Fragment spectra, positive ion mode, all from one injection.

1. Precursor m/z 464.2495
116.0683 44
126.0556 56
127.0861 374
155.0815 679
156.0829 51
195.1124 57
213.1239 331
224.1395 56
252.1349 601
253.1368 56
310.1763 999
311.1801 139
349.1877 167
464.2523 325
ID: Likely NCC(=O)N1CCCC1C(=O)N1CCCC1C(=O)N1CCCC1C(=O)N1CCCC1C(=O)O or a close isomer (C22H33N5O6, [M+H]+). Likely class: Polypeptides. tR 2.6 min.
Ranked candidates for C22H33N5O6 [M+H]+: 72% NCC(=O)N1CCCC1C(=O)N1CCCC1C(=O)N1CCCC1C(=O)N1CCCC1C(=O)O; 28% none of these
Annotated peaks: 464.2523 C22H34N5O6+ precursor; 349.1877 C19H27NO5+•; 310.1763 C15H24N3O4+ (C7H10N2O2 lost); 252.1349 C14H20O4+•; 224.1395 C11H18N3O2+; 213.1239 C10H17N2O3+; 195.1124 C10H15N2O2+; 155.0815 C7H11N2O2+; 127.0861 C6H11N2O+; 126.0556 C6H8NO2+

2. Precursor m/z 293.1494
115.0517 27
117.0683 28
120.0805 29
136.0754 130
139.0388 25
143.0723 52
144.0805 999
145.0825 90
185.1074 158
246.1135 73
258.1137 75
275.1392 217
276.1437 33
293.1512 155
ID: C15H21N2O4+; most likely C15H20N2O4 as [M+H]+. No structure assigned. tR 2.7 min.
Annotated peaks: 293.1512 C15H21N2O4+ precursor; 275.1392 C15H19N2O3+ (H2O lost); 185.1074 C12H13N2+ (C3H8O4 lost); 144.0805 C10H10N+ (C5H11NO4 lost); 136.0754 C8H10NO+ (C7H11NO3 lost)

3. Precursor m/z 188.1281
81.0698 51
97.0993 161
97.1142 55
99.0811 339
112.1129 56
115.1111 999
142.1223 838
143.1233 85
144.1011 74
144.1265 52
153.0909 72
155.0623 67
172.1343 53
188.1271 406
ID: C9H18NO3+; most likely C9H17NO3 as [M+H]+. No structure assigned. This scan alone may not settle the call. tR 2.7 min.
Annotated peaks: 188.1271 C9H18NO3+ precursor; 153.0909 C9H13O2+ (H2O + NH3 lost); 144.1011 C7H14NO2+ (C2H4O lost); 142.1223 C8H16NO+ (CH2O2 lost); 115.1111 C7H15O+ (C2H3NO2 lost); 99.0811 C6H11O+ (C3H7NO2 lost); 81.0698 C6H9+ (C3H9NO3 lost)

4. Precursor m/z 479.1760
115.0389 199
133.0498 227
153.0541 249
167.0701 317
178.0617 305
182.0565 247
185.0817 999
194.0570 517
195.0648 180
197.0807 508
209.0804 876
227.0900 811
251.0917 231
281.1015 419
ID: Composition C20H31O13+; not identified further. Likely class: Organooxygen compounds. tR 2.7 min.
Annotated peaks: 281.1015 C14H17O6+ (C6H14O7 lost); 251.0917 C13H15O5+; 227.0900 C11H15O5+; 209.0804 C11H13O4+; 197.0807 C10H13O4+; 195.0648 C10H11O4+; 194.0570 C10H10O4+•; 182.0565 C9H10O4+•; 178.0617 C10H10O3+•; 167.0701 C9H11O3+; 153.0541 C8H9O3+; 133.0498 C5H9O4+; 115.0389 C5H7O3+

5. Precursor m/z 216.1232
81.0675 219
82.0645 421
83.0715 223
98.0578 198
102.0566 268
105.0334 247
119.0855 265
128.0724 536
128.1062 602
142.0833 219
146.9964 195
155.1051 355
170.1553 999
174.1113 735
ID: Tentative composition C10H18NO4+. Much of the strong signal is not assigned to this ion. tR 2.8 min.

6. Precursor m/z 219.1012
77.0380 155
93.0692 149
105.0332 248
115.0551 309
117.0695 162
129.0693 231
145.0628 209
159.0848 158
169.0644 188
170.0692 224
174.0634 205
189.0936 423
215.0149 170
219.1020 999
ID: Composition C13H15O3+; not identified further. This scan alone may not settle the call. tR 2.8 min.

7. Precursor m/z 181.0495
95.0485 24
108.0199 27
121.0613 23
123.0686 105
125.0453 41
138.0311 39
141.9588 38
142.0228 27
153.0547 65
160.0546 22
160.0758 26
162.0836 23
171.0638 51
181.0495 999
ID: Tentative composition C9H9O4+. tR 2.9 min.

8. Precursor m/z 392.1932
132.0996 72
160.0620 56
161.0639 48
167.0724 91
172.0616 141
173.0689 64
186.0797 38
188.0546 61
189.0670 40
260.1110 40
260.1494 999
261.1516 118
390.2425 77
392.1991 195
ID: C18H26N5O5+; most likely C18H25N5O5 as [M+H]+. No structure assigned. This scan alone may not settle the call. tR 2.9 min.
Ranked candidates for C18H25N5O5 [M+H]+: 16% CCCCCC(O)c1cnc2c3ncn(C4OC(CO)C(O)C4O)c3ncn12 (in silico); 9% CCCCCC(O)C#Cc1nc(N)c2ncn(C3OC(CO)C(O)C3O)c2n1; 75% none of these
Annotated peaks: 260.1494 C13H18N5O+ (C5H8O4 lost); 188.0546 C7H10NO5+; 172.0616 C8H6N5+; 160.0620 C7H6N5+

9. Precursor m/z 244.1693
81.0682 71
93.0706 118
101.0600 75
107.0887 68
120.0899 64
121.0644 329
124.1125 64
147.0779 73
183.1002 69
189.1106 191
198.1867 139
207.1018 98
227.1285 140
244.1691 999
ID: Composition C16H22NO+; not identified further. This scan alone may not settle the call. tR 3.0 min.

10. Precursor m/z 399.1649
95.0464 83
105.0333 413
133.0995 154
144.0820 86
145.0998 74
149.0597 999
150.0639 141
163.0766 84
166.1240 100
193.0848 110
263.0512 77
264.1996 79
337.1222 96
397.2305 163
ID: Tentative composition C19H27O9+. Another ion of the same compound would help confirm this. tR 3.4 min.
Annotated peaks: 193.0848 C11H13O3+; 149.0597 C9H9O2+; 105.0333 C7H5O+

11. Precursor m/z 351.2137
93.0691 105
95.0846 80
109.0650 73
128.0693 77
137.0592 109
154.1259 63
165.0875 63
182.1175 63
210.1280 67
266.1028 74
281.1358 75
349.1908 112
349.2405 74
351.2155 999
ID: Tentative composition C18H32NaO5+. Another ion of the same compound would help confirm this. tR 3.8 min.

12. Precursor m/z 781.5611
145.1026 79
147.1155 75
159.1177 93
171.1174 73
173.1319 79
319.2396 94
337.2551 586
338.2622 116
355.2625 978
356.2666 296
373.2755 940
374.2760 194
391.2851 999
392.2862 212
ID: Tentative composition C48H77O8+. Another ion of the same compound would help confirm this. tR 4.3 min.

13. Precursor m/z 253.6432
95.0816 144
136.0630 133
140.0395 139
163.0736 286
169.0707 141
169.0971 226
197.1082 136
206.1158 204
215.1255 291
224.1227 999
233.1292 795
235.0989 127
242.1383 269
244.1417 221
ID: Not annotated. tR 4.3 min.

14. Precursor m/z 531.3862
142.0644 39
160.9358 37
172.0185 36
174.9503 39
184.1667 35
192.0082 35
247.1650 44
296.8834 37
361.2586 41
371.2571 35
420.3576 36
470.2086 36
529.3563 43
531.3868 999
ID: Tentative composition C27H56NaO8+. Another ion of the same compound would help confirm this. tR 6.5 min.

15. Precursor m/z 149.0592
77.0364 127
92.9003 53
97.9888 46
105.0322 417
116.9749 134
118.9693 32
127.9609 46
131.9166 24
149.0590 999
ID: Composition C9H9O2+; not identified further. This scan alone may not settle the call. tR 6.5 min.

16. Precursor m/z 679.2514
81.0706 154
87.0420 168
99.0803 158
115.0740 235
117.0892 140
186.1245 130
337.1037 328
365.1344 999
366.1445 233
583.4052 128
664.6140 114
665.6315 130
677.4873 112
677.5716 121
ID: Tentative composition C36H35N6O8+. This scan alone may not settle the call. tR 9.0 min.
Annotated peaks: 366.1445 C20H20N3O4+; 337.1037 C16H13N6O3+; 99.0803 C6H11O+; 81.0706 C6H9+

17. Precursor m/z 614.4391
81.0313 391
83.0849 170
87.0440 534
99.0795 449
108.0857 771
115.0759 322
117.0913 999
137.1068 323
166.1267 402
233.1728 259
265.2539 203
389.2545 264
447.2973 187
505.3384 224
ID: Fragments with one fitting formula: 137.1068 C8H13N2+, 117.0913 C6H13O2+, 87.0440 C4H7O2+, 83.0849 C6H11+. tR 9.6 min.

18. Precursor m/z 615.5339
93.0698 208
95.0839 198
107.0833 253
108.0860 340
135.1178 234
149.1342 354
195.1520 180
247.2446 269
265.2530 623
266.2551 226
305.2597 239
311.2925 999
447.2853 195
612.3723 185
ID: Tentative composition C40H71O4+. Much of the strong signal is not assigned to this ion. tR 9.7 min.

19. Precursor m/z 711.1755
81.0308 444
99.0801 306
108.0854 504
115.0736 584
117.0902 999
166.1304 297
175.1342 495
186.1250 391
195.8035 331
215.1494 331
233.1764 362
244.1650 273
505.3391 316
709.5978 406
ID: Fragments with one fitting formula: 99.0801 C6H11O+. tR 9.8 min.

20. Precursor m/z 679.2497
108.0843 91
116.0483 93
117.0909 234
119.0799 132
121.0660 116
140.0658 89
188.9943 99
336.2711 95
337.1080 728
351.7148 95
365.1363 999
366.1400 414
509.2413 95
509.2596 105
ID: Fragments with one fitting formula: 117.0909 C6H13O2+. tR 9.9 min.

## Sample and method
Species: Homo sapiens
MS platform: maXis
Sample: extract: 90% EtOH; treatment: antibiotic use within <1 week; material: stool; clinical group: born by C-section
Study: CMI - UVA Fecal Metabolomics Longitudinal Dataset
